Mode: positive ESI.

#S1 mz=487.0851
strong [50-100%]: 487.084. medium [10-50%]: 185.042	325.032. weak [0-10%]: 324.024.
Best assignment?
[M+Na]+ of C21H20O12; a weak lead is Hyperoside, O=c1c(OC2OC(CO)C(O)C(O)C2O)c(-c2ccc(O)c(O)c2)oc2cc(O)cc(O)c12 or something close to it. (p = 0.65). Observed at 4.5 min.
Fragment ions: 185.042 = C6H10NaO5+; 324.024 = C15H9NaO7+•; 325.032 = C15H10NaO7+; 487.084 = C21H20NaO12+ (precursor)
Possible structures for C21H20O12 [M+Na]+ (probability): Hyperoside, O=c1c(OC2OC(CO)C(O)C(O)C2O)c(-c2ccc(O)c(O)c2)oc2cc(O)cc(O)c12, p=65%; Isoquercitroside, O=c1c(OC2OC(C(O)CO)C(O)C2O)c(-c2ccc(O)c(O)c2)oc2cc(O)cc(O)c12, p=8%; other, p=27%

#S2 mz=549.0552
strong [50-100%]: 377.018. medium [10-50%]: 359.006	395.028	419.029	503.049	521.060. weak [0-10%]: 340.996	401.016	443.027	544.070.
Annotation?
Tentative formulas, best first: C20H21O16S+ 0.14. Losses from the precursor: CO to 521.060, CH2O2 to 503.049. Observed at 4.5 min.

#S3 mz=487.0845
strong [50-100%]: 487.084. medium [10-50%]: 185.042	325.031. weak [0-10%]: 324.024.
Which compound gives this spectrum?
[M+Na]+ of C21H20O12; a weak lead is Hyperoside, O=c1c(OC2OC(CO)C(O)C(O)C2O)c(-c2ccc(O)c(O)c2)oc2cc(O)cc(O)c12 or something close to it. (p = 0.65). Observed at 4.5 min.
Fragment ions: 185.042 = C6H10NaO5+; 324.024 = C15H9NaO7+•; 325.031 = C15H10NaO7+; 487.084 = C21H20NaO12+ (precursor)
Possible structures for C21H20O12 [M+Na]+ (probability): Hyperoside, O=c1c(OC2OC(CO)C(O)C(O)C2O)c(-c2ccc(O)c(O)c2)oc2cc(O)cc(O)c12, p=65%; Isoquercitroside, O=c1c(OC2OC(C(O)CO)C(O)C2O)c(-c2ccc(O)c(O)c2)oc2cc(O)cc(O)c12, p=8%; other, p=27%

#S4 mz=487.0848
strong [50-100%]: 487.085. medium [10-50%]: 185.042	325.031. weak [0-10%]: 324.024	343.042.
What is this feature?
[M+Na]+ of C21H20O12; a weak lead is Hyperoside, O=c1c(OC2OC(CO)C(O)C(O)C2O)c(-c2ccc(O)c(O)c2)oc2cc(O)cc(O)c12 or something close to it. Likely class: Flavonoids. (p = 0.65). Observed at 4.6 min.
Fragment ions: 185.042 = C6H10NaO5+; 324.024 = C15H9NaO7+•; 325.031 = C15H10NaO7+; 487.085 = C21H20NaO12+ (precursor)
Possible structures for C21H20O12 [M+Na]+ (probability): Hyperoside, O=c1c(OC2OC(CO)C(O)C(O)C2O)c(-c2ccc(O)c(O)c2)oc2cc(O)cc(O)c12, p=65%; Isoquercitroside, O=c1c(OC2OC(C(O)CO)C(O)C2O)c(-c2ccc(O)c(O)c2)oc2cc(O)cc(O)c12, p=8%; other, p=27%

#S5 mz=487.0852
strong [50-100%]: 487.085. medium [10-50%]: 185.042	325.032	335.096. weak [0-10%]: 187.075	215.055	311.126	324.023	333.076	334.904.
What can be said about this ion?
[M+Na]+ of C21H20O12; probably Hyperoside, O=c1c(OC2OC(CO)C(O)C(O)C2O)c(-c2ccc(O)c(O)c2)oc2cc(O)cc(O)c12 or a near isomer. Likely class: Flavonoids. (p = 0.85). Observed at 4.6 min.
Fragment ions: 185.042 = C6H10NaO5+; 187.075 = C12H11O2+; 215.055 = C9H11O6+; 324.023 = C15H9NaO7+•; 325.032 = C15H10NaO7+; 333.076 = C20H13O5+; 487.085 = C21H20NaO12+ (precursor)
Possible structures for C21H20O12 [M+Na]+ (probability): Hyperoside, O=c1c(OC2OC(CO)C(O)C(O)C2O)c(-c2ccc(O)c(O)c2)oc2cc(O)cc(O)c12, p=16%; Isoquercitroside, O=c1c(OC2OC(C(O)CO)C(O)C2O)c(-c2ccc(O)c(O)c2)oc2cc(O)cc(O)c12, p=8%; other, p=76%

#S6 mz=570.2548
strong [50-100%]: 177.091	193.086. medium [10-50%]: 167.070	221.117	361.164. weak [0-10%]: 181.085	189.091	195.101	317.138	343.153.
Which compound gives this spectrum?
[M+NH4]+ of C27H36O12; a weak lead is COc1cc(C2Oc3c(OC)cc(CCCO)cc3C2COC2OC(CO)C(O)C(O)C2O)cc(OC)c1O or something close to it. (p = 0.52). Observed at 4.6 min.
Fragment ions: 167.070 = C9H11O3+; 177.091 = C11H13O2+; 181.085 = C10H13O3+; 189.091 = C12H13O2+; 193.086 = C11H13O3+; 195.101 = C11H15O3+; 221.117 = C13H17O3+; 317.138 = C18H21O5+; 343.153 = C20H23O5+; 361.164 = C20H25O6+
Possible structures for C27H36O12 [M+NH4]+ (probability): COc1cc(C2Oc3c(OC)cc(CCCO)cc3C2COC2OC(CO)C(O)C(O)C2O)cc(OC)c1O, p=25%; other, p=75%

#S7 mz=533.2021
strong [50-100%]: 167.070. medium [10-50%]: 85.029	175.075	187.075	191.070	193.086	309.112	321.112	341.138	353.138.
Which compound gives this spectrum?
[M+H-H2O]+ of C27H34O12; a weak lead is COc1cc(C2Oc3c(OC)cc(C=CCO)cc3C2COC2OC(CO)C(O)C(O)C2O)cc(OC)c1O or something close to it. (p = 0.52). Observed at 4.7 min.
Fragment ions: 85.029 = C4H5O2+; 167.070 = C9H11O3+; 175.075 = C11H11O2+; 187.075 = C12H11O2+; 191.070 = C11H11O3+; 193.086 = C11H13O3+; 309.112 = C19H17O4+; 321.112 = C20H17O4+; 341.138 = C20H21O5+; 353.138 = C21H21O5+

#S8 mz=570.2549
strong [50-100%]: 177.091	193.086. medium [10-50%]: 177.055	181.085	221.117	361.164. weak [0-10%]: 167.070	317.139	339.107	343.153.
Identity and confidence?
[M+NH4]+ of C27H36O12; a weak lead is COc1cc(C2Oc3c(OC)cc(CCCO)cc3C2COC2OC(CO)C(O)C(O)C2O)cc(OC)c1O or something close to it. (p = 0.52). Observed at 4.7 min.
Fragment ions: 167.070 = C9H11O3+; 177.055 = C10H9O3+; 177.091 = C11H13O2+; 181.085 = C10H13O3+; 193.086 = C11H13O3+; 221.117 = C13H17O3+; 317.139 = C18H21O5+; 339.107 = C16H19O8+; 343.153 = C20H23O5+; 361.164 = C20H25O6+
Possible structures for C27H36O12 [M+NH4]+ (probability): COc1cc(C2Oc3c(OC)cc(CCCO)cc3C2COC2OC(CO)C(O)C(O)C2O)cc(OC)c1O, p=25%; other, p=75%

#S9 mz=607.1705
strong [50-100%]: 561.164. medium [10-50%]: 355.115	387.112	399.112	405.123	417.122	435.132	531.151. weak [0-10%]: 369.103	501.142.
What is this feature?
Tentative formulas, best first: C34H27N2O9+ 0.33. Losses from the precursor: CH2O2 to 561.164. Observed at 4.7 min.

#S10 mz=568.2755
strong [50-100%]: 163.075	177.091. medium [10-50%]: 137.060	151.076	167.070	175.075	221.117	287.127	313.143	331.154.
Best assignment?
Ion formula probably C28H42NO11+. (p = 0.63). Observed at 4.7 min.
Fragment ions: 137.060 = C8H9O2+; 151.076 = C9H11O2+; 163.075 = C10H11O2+; 167.070 = C9H11O3+; 175.075 = C11H11O2+; 177.091 = C11H13O2+; 221.117 = C13H17O3+; 287.127 = C17H19O4+; 313.143 = C19H21O4+; 331.154 = C19H23O5+

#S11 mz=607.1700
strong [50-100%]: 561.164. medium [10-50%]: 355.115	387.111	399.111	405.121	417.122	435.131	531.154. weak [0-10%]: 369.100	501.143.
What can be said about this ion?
Tentative formulas, best first: C34H27N2O9+ 0.13. Losses from the precursor: CH2O2 to 561.164. Observed at 4.7 min.

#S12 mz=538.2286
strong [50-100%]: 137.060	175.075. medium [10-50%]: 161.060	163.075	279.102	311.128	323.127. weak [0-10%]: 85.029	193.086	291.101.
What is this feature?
[M+NH4]+ of C26H32O11; a weak lead is COc1cc(C2Oc3c(OC)cc(C=CCO)cc3C2COC2OC(CO)C(O)C(O)C2O)ccc1O or something close to it. Likely class: 2-arylbenzofuran flavonoids. (p = 0.52). Observed at 4.8 min.
Fragment ions: 85.029 = C4H5O2+; 137.060 = C8H9O2+; 161.060 = C10H9O2+; 163.075 = C10H11O2+; 175.075 = C11H11O2+; 193.086 = C11H13O3+; 279.102 = C18H15O3+; 291.101 = C19H15O3+; 311.128 = C19H19O4+
Possible structures for C26H32O11 [M+NH4]+ (probability): Dehydrodiconiferyl alcohol 4-O-beta-D-glucopyranoside, COc1cc(C2Oc3c(OC)cc(C=CCO)cc3C2CO)ccc1OC1OC(CO)C(O)C(O)C1O, p=30%; COc1cc(C2Oc3c(OC)cc(C=CCO)cc3C2COC2OC(CO)C(O)C(O)C2O)ccc1O, p=5%; COc1cc(C2Oc3c(OC)cc(C=CCOC4OC(CO)C(O)C(O)C4O)cc3C2CO)ccc1O, p=5%; other, p=60%

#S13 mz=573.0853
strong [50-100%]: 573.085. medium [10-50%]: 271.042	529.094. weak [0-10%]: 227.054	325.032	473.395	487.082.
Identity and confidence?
[M+Na]+ of C24H22O15; a weak lead is Quercetin 3-O-malonylglucoside, O=C(O)CC(=O)OCC1OC(Oc2c(-c3ccc(O)c(O)c3)oc3cc(O)cc(O)c3c2=O)C(O)C(O)C1O or something close to it. (p = 0.55). Observed at 4.8 min.
Fragment ions: 227.054 = C8H12NaO6+; 271.042 = C9H12NaO8+; 325.032 = C15H10NaO7+; 529.094 = C23H22NaO13+ (CO2 lost); 573.085 = C24H22NaO15+ (precursor)
Possible structures for C24H22O15 [M+Na]+ (probability): Quercetin 3-O-malonylglucoside, O=C(O)CC(=O)OCC1OC(Oc2c(-c3ccc(O)c(O)c3)oc3cc(O)cc(O)c3c2=O)C(O)C(O)C1O, p=55%; O=C(O)CC(=O)OC1C(O)C(CO)OC(Oc2c(-c3ccc(O)c(O)c3)oc3cc(O)cc(O)c3c2=O)C1O, p=7%; O=C(O)CC(=O)OC1C(Oc2c(-c3ccc(O)c(O)c3)oc3cc(O)cc(O)c3c2=O)OC(CO)C(O)C1O, p=5%; other, p=33%

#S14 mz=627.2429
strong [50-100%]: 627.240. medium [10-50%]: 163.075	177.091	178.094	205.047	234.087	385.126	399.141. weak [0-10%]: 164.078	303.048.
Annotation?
Ion formula probably C31H40NaO12+. A better scan would help confirm this. (p = 0.75). Observed at 5.0 min.
Fragment ions: 163.075 = C10H11O2+; 177.091 = C11H13O2+; 205.047 = C9H10NaO4+; 234.087 = C11H15NaO4+•; 303.048 = C13H12NaO7+; 385.126 = C19H22NaO7+; 399.141 = C20H24NaO7+; 627.240 = C31H40NaO12+ (precursor)

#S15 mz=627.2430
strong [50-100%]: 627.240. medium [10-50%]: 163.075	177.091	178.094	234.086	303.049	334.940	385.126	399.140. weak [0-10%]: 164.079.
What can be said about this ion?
Ion formula probably C31H40NaO12+. A better scan would help confirm this. (p = 0.80). Observed at 5.0 min.
Fragment ions: 163.075 = C10H11O2+; 177.091 = C11H13O2+; 234.086 = C11H15NaO4+•; 385.126 = C19H22NaO7+; 399.140 = C20H24NaO7+; 627.240 = C31H40NaO12+ (precursor)

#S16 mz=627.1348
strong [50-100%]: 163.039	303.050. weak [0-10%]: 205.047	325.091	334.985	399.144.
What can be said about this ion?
[M+H]+ of C30H26O15; a weak lead is O=C(C=Cc1ccc(O)c(O)c1)OCC1OC(Oc2ccc(-c3oc4cc(O)cc(O)c4c(=O)c3O)cc2O)C(O)C(O)C1O or something close to it. (p = 0.52). Observed at 5.0 min.
Fragment ions: 163.039 = C9H7O3+; 303.050 = C15H11O7+; 325.091 = C15H17O8+

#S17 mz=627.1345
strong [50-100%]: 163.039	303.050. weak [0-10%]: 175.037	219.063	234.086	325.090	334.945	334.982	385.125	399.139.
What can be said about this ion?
[M+H]+ of C30H26O15; a weak lead is O=C(C=Cc1ccc(O)c(O)c1)OCC1OC(Oc2ccc(-c3oc4cc(O)cc(O)c4c(=O)c3O)cc2O)C(O)C(O)C1O or something close to it. (p = 0.52). Observed at 5.0 min.
Fragment ions: 163.039 = C9H7O3+; 303.050 = C15H11O7+; 385.125 = C28H17O2+

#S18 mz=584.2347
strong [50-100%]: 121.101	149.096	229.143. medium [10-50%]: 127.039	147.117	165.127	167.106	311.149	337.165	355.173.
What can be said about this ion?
Likely formula C27H34O13 ([M+NH4]+, ion C27H38NO13+). A better scan would help confirm this. (p = 0.89). Observed at 5.0 min.
Fragment ions: 121.101 = C9H13+; 127.039 = C6H7O3+; 147.117 = C11H15+; 149.096 = C10H13O+; 165.127 = C11H17O+; 167.106 = C10H15O2+; 229.143 = C12H21O4+; 311.149 = C16H23O6+; 337.165 = C18H25O6+
Possible structures for C27H34O13 [M+NH4]+ (probability): COc1cc(C=Cc2ccc(OC)c(O)c2)cc(OC2OC(COC3OCC(O)(CO)C3O)C(O)C(O)C2O)c1 (in silico), p=14%; other, p=86%

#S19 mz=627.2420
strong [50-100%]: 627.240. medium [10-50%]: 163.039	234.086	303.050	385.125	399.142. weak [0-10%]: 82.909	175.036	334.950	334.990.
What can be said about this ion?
Ion formula probably C28H39N2O14+. A better scan would help confirm this. (p = 0.64). Observed at 5.1 min.
Fragment ions: 163.039 = C9H7O3+; 303.050 = C15H11O7+; 334.990 = C10H7O13+; 385.125 = C16H21N2O9+; 399.142 = C17H23N2O9+; 627.240 = C28H39N2O14+ (precursor)

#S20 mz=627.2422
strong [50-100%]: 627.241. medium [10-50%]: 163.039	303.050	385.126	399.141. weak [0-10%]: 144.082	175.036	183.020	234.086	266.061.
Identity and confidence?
Ion formula probably C28H39N2O14+. A better scan would help confirm this. (p = 0.59). Observed at 5.1 min.
Fragment ions: 163.039 = C9H7O3+; 303.050 = C15H11O7+; 385.126 = C16H21N2O9+; 399.141 = C17H23N2O9+; 627.241 = C28H39N2O14+ (precursor)

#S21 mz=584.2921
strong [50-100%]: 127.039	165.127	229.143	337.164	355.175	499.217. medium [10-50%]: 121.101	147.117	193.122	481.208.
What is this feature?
Likely formula C25H42O14 ([M+NH4]+, ion C25H46NO14+). (p = 0.97). Observed at 5.1 min.
Fragment ions: 121.101 = C9H13+; 127.039 = C6H7O3+; 147.117 = C11H15+; 165.127 = C11H17O+; 193.122 = C12H17O2+; 229.143 = C12H21O4+; 481.208 = C24H33O10+; 499.217 = C24H35O11+ (CH11NO3 lost)

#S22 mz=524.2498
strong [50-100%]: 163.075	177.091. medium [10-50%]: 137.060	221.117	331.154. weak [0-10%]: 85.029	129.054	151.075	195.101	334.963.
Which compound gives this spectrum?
[M+NH4]+ of C26H34O10; probably Icariside E4, COc1cc(C2Oc3c(OC)cc(CCCO)cc3C2CO)ccc1OC1OC(C)C(O)C(O)C1O or a near isomer. (p = 0.79). Observed at 5.1 min.
Fragment ions: 85.029 = C4H5O2+; 129.054 = C6H9O3+; 137.060 = C8H9O2+; 151.075 = C9H11O2+; 163.075 = C10H11O2+; 177.091 = C11H13O2+; 195.101 = C11H15O3+; 221.117 = C13H17O3+; 331.154 = C19H23O5+
Possible structures for C26H34O10 [M+NH4]+ (probability): Icariside E4, COc1cc(C2Oc3c(OC)cc(CCCO)cc3C2CO)ccc1OC1OC(C)C(O)C(O)C1O, p=24%; Dihydrodehydrodiconiferyl alcohol 9-O-, COc1cc(C2Oc3c(OC)cc(CCCO)cc3C2COC2OC(C)C(O)C(O)C2O)ccc1O, p=10%; COc1ccc(C2Oc3c(OC)cc(CCCO)cc3C2COC2OC(C)C(O)C(O)C2O)cc1O, p=7%; other, p=59%

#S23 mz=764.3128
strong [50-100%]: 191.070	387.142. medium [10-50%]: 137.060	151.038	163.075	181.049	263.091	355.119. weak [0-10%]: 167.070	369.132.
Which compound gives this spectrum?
[M+NH4]+ of C37H46O16; a weak lead is COc1cc(C2OC(c3cc(OC)c(OC(CO)C(O)c4ccc(OC5OC(CO)C(O)C(O)C5O)c(OC)c4)c(OC)c3)C3COCC23)ccc1O or something close to it. Likely class: Lignan glycosides. (p = 0.52). Observed at 5.1 min.
Fragment ions: 137.060 = C8H9O2+; 151.038 = C8H7O3+; 163.075 = C10H11O2+; 167.070 = C9H11O3+; 181.049 = C9H9O4+; 191.070 = C11H11O3+; 263.091 = C14H15O5+; 355.119 = C20H19O6+; 369.132 = C21H21O6+

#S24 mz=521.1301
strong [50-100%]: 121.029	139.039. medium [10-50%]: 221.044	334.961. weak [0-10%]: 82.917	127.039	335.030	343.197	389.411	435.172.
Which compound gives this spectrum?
[M+H]+ of C24H24O13; a weak lead is O=C(O)CC(=O)OCC1OC(Oc2cc(O)c3c(c2)OC(c2ccc(O)cc2)CC3=O)C(O)C(O)C1O or something close to it. A better scan would help confirm this. (p = 0.50). Observed at 5.2 min.
Fragment ions: 121.029 = C7H5O2+; 127.039 = C6H7O3+; 139.039 = C7H7O3+; 221.044 = C11H9O5+
Possible structures for C24H24O13 [M+H]+ (probability): O=C(O)CC(=O)OCC1OC(Oc2cc(O)c3c(c2)OC(c2ccc(O)cc2)CC3=O)C(O)C(O)C1O, p=34%; O=C(O)CC(=O)OCC1OC(Oc2ccc(C3CC(=O)c4c(O)cc(O)cc4O3)cc2)C(O)C(O)C1O (in silico), p=3%; other, p=63%

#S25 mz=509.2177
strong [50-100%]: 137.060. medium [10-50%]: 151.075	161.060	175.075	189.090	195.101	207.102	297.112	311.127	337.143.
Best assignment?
Likely formula C29H32O8 ([M+H]+, ion C29H33O8+). (p = 0.84). Observed at 5.2 min.
Fragment ions: 137.060 = C8H9O2+; 151.075 = C9H11O2+; 161.060 = C10H9O2+; 175.075 = C11H11O2+; 189.090 = C12H13O2+; 195.101 = C11H15O3+; 207.102 = C12H15O3+; 297.112 = C18H17O4+; 311.127 = C19H19O4+; 337.143 = C21H21O4+

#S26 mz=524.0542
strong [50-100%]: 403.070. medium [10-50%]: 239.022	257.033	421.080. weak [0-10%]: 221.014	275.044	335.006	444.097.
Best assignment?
No confident match or formula. Observed at 5.4 min.

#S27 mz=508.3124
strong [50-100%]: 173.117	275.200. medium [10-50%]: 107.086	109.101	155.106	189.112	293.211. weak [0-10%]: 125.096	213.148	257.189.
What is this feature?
Ion formula probably C24H46NO10+. (p = 0.78). Observed at 5.4 min.
Fragment ions: 107.086 = C8H11+; 109.101 = C8H13+; 125.096 = C8H13O+; 155.106 = C9H15O2+; 173.117 = C9H17O3+; 189.112 = C9H17O4+; 213.148 = C12H21O3+; 275.200 = C18H27O2+

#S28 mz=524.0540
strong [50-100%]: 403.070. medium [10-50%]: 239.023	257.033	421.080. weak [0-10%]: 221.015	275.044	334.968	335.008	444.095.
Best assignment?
Tentative formulas, best first: C12H25NNaO16P2+ 0.29. Observed at 5.4 min.

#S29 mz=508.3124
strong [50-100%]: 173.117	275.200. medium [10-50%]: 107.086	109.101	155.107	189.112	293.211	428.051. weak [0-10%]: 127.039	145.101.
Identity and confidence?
Ion formula probably C24H46NO10+. (p = 0.78). Observed at 5.4 min.
Fragment ions: 107.086 = C8H11+; 109.101 = C8H13+; 127.039 = C6H7O3+; 145.101 = C11H13+; 155.107 = C9H15O2+; 173.117 = C9H17O3+; 189.112 = C9H17O4+; 275.200 = C18H27O2+

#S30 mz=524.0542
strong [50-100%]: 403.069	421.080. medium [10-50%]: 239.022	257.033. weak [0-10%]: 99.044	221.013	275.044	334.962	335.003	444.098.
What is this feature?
Tentative formulas, best first: C12H25NNaO16P2+ 0.31. Observed at 5.5 min.

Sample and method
Sample origin: Sanguisorba minor
Instrument: Orbitrap Fusion
Setting: botanical garden, adult live plants
Material: stem
Study: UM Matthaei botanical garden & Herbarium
Keywords: Plant peptides
Repository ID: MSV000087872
